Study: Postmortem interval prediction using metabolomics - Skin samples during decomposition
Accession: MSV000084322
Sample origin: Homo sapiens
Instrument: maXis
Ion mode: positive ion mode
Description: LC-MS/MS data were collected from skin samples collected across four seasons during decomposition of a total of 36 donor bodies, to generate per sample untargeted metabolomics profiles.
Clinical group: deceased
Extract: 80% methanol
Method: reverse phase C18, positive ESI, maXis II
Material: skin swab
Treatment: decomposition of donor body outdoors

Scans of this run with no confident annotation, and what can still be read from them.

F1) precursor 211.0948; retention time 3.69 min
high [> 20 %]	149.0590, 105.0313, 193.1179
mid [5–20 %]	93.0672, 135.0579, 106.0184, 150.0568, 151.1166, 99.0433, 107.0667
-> Likely formula C11H14O4 ([M+H]+, ion C11H15O4+). A better scan would help confirm this. (p = 0.82).
Peaks:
149.0590 C9H9O2+ loss of C2H6O2
99.0433 C5H7O2+
Chance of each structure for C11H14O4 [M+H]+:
2-(2-Hydroxyethoxy)ethyl benzoate, O=C(OCCOCCO)c1ccccc1, p=22%
2-(methoxymethoxy)ethyl benzoate, COCOCCOC(=O)c1ccccc1, p=4%
other, p=74%

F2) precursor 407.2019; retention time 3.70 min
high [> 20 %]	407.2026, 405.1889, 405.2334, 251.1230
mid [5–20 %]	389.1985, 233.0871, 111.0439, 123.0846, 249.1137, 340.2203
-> Best ion formula, uncertain: C20H32NaO7+. The call may need more than this one scan.

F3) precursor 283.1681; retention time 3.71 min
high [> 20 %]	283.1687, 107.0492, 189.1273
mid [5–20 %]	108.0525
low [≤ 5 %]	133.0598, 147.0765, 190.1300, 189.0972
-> Best ion formula, uncertain: C19H23O2+. A better scan would help confirm this. (p = 0.76).
Peaks:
283.1687 precursor
189.1273 C13H17O+ loss of C6H6O
107.0492 C7H7O+
